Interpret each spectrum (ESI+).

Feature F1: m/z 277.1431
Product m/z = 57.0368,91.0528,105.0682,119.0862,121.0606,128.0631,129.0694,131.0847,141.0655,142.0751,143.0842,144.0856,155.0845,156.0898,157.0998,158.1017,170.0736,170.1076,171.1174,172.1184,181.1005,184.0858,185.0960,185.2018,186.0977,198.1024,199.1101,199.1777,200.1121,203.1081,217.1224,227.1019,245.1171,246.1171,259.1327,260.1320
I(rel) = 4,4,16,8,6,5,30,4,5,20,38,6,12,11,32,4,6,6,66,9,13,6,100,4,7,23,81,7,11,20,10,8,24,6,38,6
label = -,-,-,C9H11+,-,-,C10H9+,C10H11+,-,-,C11H11+,-,C12H11+,-,-,-,-,-,C13H15+,-,C14H13+,-,C13H13O+,-,-,C14H14O+•,-,-,-,C13H15O2+,C14H17O2+,-,C15H17O3+,-,C16H19O3+,-
What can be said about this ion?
Likely formula C16H20O4 ([M+H]+, ion C16H21O4+). Estimated probability 0.81. It comes off at 3.0 min.

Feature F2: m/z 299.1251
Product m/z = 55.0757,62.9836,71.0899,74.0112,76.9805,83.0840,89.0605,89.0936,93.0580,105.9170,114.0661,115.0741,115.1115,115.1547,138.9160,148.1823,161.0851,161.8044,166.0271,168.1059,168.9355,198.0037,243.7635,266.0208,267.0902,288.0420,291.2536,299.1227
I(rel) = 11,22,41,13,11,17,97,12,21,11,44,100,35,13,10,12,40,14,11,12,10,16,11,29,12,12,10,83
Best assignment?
Composition C16H20NaO4+; not identified further. Another ion of the same compound would help confirm this. It comes off at 2.9 min.

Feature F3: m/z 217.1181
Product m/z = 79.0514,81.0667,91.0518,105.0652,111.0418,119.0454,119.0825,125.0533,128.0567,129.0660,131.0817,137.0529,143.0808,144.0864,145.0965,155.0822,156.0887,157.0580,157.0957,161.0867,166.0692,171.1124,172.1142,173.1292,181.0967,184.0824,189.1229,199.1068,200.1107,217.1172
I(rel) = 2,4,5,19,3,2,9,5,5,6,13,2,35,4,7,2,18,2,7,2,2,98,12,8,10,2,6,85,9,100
label = -,-,-,C3H9N2O2+,-,-,C4H11N2O2+,-,-,C5H9N2O2+,C5H11N2O2+,-,C6H11N2O2+,-,C6H13N2O2+,-,-,-,-,-,-,C8H15N2O2+,-,C8H17N2O2+,C9H13N2O2+,-,C8H17N2O3+,C9H15N2O3+,-,precursor
What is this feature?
Tentative composition C9H17N2O4+. This spectrum alone may not be enough to confirm it. Estimated probability 0.64. It comes off at 3.3 min.
Possible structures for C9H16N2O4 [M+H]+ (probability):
  1,3-bis(2-hydroxyethyl)-5,5-dimethylimidazolidine-2,4-dione, CC1(C)C(=O)N(CCO)C(=O)N1CCO: 0.28
  5-ethyl-1,3-bis(2-hydroxyethyl)imidazolidine-2,4-dione, CCC1C(=O)N(CCO)C(=O)N1CCO: 0.03
  other: 0.69

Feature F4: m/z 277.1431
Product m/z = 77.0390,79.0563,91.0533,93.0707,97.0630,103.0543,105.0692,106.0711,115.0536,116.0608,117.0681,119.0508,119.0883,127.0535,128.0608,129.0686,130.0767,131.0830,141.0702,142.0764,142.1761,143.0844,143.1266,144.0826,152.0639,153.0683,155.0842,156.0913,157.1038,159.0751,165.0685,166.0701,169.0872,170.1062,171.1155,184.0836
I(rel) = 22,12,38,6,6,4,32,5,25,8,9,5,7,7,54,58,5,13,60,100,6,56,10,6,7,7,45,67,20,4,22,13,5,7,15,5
label = C6H5+,-,C7H7+,C7H9+,-,C8H7+,C8H9+,-,C9H7+,-,-,-,-,C10H7+,C10H8+•,C10H9+,-,-,C11H9+,-,-,C11H11+,-,-,-,-,-,-,-,-,-,-,C9H13O3+,-,C13H15+,-
What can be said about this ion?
Likely formula C16H20O4 ([M+H]+, ion C16H21O4+). Estimated probability 0.84. It comes off at 3.0 min.

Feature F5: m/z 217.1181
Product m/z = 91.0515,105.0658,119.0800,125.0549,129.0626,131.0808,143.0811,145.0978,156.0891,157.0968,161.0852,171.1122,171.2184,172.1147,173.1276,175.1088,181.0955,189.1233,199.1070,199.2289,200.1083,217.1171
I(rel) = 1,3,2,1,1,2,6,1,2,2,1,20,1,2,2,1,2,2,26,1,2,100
label = -,C3H9N2O2+,-,-,-,C5H11N2O2+,C6H11N2O2+,-,-,C7H13N2O2+,-,C8H15N2O2+,-,-,C8H17N2O2+,-,-,C8H17N2O3+,C9H15N2O3+,-,-,precursor
Annotation?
Tentative composition C9H17N2O4+. This spectrum alone may not be enough to confirm it. Estimated probability 0.69. It comes off at 3.3 min.
Possible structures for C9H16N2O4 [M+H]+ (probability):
  1,3-bis(2-hydroxyethyl)-5,5-dimethylimidazolidine-2,4-dione, CC1(C)C(=O)N(CCO)C(=O)N1CCO: 0.33
  5-ethyl-1,3-bis(2-hydroxyethyl)imidazolidine-2,4-dione, CCC1C(=O)N(CCO)C(=O)N1CCO: 0.03
  other: 0.64

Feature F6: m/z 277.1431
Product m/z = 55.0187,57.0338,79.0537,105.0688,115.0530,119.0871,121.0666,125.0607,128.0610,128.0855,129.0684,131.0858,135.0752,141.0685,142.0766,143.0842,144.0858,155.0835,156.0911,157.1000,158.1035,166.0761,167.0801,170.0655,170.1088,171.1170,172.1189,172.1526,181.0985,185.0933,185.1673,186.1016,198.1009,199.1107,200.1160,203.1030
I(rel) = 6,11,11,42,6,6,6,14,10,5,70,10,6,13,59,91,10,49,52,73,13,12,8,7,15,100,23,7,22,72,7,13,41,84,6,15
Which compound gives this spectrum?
Composition C16H21O4+; not identified further. This scan alone may not settle the call. It comes off at 3.0 min.

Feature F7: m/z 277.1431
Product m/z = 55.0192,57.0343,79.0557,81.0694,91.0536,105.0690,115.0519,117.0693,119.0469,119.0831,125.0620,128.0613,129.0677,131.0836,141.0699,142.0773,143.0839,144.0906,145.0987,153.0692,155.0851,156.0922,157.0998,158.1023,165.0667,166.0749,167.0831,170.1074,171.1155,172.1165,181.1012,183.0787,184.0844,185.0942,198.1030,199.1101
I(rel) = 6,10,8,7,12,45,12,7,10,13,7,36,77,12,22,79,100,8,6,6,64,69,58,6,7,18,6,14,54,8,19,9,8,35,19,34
label = -,C3H5O+,-,C6H9+,C7H7+,C8H9+,-,C9H9+,-,-,-,C10H8+•,-,-,C11H9+,C11H10+•,-,-,-,-,C12H11+,C12H12+•,-,-,-,-,-,-,C13H15+,-,C14H13+,-,-,-,C14H14O+•,-
What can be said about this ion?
Composition C16H21O4+; not identified further. Estimated probability 1.00. It comes off at 2.9 min.

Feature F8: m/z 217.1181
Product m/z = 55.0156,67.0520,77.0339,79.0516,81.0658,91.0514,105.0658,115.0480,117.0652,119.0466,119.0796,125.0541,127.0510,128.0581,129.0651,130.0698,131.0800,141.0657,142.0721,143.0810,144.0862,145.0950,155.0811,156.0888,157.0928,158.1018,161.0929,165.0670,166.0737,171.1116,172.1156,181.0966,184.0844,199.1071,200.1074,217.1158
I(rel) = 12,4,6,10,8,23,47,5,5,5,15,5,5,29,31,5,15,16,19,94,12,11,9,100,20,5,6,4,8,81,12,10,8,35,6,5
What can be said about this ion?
Tentative composition C12H18NaO2+. This spectrum alone may not be enough to confirm it. Some main peaks are unassigned, so the spectrum may be mixed. It comes off at 3.3 min.

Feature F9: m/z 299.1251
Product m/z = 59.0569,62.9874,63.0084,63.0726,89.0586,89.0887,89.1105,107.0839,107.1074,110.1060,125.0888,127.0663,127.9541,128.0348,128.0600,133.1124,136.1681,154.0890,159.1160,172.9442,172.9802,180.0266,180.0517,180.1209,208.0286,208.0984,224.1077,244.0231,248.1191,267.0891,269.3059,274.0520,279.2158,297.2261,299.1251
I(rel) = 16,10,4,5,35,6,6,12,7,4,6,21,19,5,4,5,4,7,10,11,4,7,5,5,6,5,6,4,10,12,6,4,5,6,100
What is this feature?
Tentative composition C16H20NaO4+. It comes off at 3.0 min.

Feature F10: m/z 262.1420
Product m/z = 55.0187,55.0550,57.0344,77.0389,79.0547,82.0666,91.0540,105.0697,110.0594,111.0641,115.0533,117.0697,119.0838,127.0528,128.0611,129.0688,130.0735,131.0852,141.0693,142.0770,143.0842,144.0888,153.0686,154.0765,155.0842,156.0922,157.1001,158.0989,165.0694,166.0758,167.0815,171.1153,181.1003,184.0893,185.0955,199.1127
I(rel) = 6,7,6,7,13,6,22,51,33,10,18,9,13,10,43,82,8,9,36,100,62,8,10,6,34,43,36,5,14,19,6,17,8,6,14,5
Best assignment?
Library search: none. No confident formula. By mass alone: 131.0852 C10H11+, 117.0697 C9H9+, 105.0697 C8H9+, 91.0540 C7H7+, 79.0547 C6H7+, 77.0389 C6H5+, 57.0344 C3H5O+, 55.0550 C4H7+, 55.0187 C3H3O+. Commonly read as 91.0540 (benzyl or tropylium), though other structures fit. It comes off at 3.3 min.

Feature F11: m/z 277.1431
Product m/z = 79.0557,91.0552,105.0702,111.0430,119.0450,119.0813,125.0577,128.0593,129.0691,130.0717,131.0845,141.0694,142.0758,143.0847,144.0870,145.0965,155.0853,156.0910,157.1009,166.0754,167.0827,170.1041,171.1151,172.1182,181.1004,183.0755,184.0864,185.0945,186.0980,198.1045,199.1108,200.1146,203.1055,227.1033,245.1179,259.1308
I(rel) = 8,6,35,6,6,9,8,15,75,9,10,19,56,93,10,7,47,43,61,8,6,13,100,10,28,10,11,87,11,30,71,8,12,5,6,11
label = -,C7H7+,C8H9+,C6H7O2+,-,-,-,-,C10H9+,-,C10H11+,C11H9+,-,C11H11+,-,-,C12H11+,-,C12H13+,-,-,-,-,-,C14H13+,-,-,-,-,C14H14O+•,C14H15O+,-,C13H15O2+,-,C15H17O3+,-
Which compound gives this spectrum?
Composition C16H21O4+; not identified further. Estimated probability 1.00. It comes off at 2.9 min.

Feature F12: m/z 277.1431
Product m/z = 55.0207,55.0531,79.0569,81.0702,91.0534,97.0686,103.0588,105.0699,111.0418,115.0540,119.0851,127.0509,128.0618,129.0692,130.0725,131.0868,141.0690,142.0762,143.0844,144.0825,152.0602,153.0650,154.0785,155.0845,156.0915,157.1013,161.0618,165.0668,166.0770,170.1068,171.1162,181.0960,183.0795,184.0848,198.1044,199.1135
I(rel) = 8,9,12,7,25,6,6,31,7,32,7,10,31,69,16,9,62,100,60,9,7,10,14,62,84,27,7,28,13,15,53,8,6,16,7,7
label = -,C4H7+,-,C6H9+,C7H7+,-,-,C8H9+,-,C9H7+,C9H11+,-,C10H8+•,C10H9+,-,-,C11H9+,-,C11H11+,-,-,-,C12H10+•,C12H11+,-,C12H13+,-,-,C13H10+•,-,C13H15+,-,C13H11O+,-,-,-
Which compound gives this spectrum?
Composition C16H21O4+; not identified further. Estimated probability 1.00. It comes off at 3.0 min.

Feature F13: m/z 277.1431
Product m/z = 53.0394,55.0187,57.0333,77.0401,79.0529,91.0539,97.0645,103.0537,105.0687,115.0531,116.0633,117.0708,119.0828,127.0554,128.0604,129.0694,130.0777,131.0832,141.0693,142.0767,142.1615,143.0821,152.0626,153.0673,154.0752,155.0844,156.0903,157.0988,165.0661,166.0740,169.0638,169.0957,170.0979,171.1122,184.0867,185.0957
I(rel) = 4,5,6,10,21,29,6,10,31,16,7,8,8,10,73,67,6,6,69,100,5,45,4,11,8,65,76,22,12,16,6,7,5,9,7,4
label = C4H5+,C3H3O+,C3H5O+,-,-,C7H7+,C6H9O+,C8H7+,C8H9+,C9H7+,-,C9H9+,-,C10H7+,-,C10H9+,-,-,C11H9+,C11H10+•,-,-,-,-,-,C12H11+,-,-,-,-,-,-,-,-,-,C13H13O+
Which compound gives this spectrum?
Likely formula C16H20O4 ([M+H]+, ion C16H21O4+). Estimated probability 0.84. It comes off at 2.9 min.

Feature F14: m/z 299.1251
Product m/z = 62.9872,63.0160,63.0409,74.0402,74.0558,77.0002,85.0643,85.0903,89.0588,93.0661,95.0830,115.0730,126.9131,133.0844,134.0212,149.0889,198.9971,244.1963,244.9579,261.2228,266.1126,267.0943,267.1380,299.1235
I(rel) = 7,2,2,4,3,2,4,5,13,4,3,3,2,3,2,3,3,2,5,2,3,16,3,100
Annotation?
Composition C16H20NaO4+; not identified further. Another ion of the same compound would help confirm this. It comes off at 2.9 min.

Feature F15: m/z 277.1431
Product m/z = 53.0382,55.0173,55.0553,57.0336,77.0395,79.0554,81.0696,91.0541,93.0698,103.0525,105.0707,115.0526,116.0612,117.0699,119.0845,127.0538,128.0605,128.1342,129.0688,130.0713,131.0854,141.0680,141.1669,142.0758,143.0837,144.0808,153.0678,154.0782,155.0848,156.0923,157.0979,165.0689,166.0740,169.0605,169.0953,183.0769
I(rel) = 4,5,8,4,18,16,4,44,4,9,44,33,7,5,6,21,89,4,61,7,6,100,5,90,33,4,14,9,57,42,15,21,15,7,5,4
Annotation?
Likely formula C16H20O4 ([M+H]+, ion C16H21O4+). Some main peaks are unassigned, so the spectrum may be mixed. It comes off at 2.9 min.

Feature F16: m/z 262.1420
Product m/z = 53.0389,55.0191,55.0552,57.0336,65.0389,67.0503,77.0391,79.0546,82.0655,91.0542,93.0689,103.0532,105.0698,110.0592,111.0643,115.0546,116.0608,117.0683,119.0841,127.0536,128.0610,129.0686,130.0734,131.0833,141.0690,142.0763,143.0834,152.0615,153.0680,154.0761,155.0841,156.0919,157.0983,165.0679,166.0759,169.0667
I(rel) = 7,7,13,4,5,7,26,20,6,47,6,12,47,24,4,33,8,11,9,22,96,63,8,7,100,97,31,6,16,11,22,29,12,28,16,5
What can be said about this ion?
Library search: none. No confident formula. By mass alone: 105.0698 C8H9+, 91.0542 C7H7+, 82.0655 C5H8N+, 79.0546 C6H7+, 77.0391 C6H5+, 55.0552 C4H7+, 53.0389 C4H5+. Commonly read as 91.0542 (benzyl or tropylium), though other structures fit. It comes off at 3.3 min.

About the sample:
Species: Sarcandra glabra
Instrument: 6520B Q-TOF LC/MS
Preparation in this study: Purified compound standards analysed by LC-MS/MS on an Agilent 6520B Q-TOF in positive ion mode.
Study design: Library of MS/MS spectra of lindenane sesquiterpenoid standards isolated from Sarcandra glabra. Each run is a single purified compound, so there is no comparative experimental design.
Run type: standard
Title: Lindenane sesquiterpenoids from Sarcandra glabra
Tags: Sarcandra glabra, Lindenane sesquiterpenoid
